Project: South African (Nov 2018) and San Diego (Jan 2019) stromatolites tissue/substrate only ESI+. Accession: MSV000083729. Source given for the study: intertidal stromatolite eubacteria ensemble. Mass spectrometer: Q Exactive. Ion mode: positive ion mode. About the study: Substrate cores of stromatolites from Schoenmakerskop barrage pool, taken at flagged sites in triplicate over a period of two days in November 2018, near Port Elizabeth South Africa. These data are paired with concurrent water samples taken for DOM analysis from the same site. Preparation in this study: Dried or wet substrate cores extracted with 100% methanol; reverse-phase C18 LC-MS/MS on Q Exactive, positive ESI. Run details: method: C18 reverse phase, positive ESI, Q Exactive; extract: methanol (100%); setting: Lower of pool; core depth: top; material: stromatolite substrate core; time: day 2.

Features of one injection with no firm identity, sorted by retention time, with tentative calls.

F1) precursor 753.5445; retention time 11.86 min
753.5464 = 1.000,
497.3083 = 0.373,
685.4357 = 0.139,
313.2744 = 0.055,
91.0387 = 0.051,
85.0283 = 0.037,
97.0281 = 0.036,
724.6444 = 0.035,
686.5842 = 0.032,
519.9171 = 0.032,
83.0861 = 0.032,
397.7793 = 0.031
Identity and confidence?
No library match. No formula scored well. By mass alone: 97.0281 C5H5O2+, 91.0387 C3H7O3+, 85.0283 C4H5O2+, 83.0861 C6H11+.

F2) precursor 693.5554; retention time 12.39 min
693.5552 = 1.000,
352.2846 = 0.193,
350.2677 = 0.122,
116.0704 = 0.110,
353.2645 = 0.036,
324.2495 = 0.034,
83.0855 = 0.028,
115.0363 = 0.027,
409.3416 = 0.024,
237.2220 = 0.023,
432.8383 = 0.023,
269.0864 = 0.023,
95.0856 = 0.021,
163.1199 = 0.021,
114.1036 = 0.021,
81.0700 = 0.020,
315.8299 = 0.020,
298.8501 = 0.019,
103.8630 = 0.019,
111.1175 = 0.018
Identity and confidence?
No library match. No formula scored well. By mass alone: 116.0704 C5H10NO2+, 95.0856 C7H11+, 83.0855 C6H11+, 81.0700 C6H9+.

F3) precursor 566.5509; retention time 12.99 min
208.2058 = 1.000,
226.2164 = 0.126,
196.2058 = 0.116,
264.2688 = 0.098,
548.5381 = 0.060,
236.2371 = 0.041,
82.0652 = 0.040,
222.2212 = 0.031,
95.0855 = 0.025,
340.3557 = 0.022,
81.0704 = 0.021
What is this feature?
Tentatively the lipid Cer 36:1;O2 (C36H71NO3, [M+H]+). Confidence 0.63.
Annotated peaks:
- 82.0652: C5H8N+
- 196.2058: C13H26N+
- 208.2058: C14H26N+
- 226.2164: C14H28NO+
- 236.2371: C16H30N+
- 264.2688: C18H34N+
- 548.5381: C36H70NO2+ (H2O lost)

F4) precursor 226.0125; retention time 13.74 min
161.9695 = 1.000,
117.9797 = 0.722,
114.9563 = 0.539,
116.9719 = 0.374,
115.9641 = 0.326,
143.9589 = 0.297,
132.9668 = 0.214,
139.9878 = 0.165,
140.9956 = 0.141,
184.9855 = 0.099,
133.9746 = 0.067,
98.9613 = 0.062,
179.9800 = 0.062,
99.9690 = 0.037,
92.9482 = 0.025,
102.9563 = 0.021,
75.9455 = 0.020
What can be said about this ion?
Likely inorganic or metal-containing ion. Confidence 0.80.
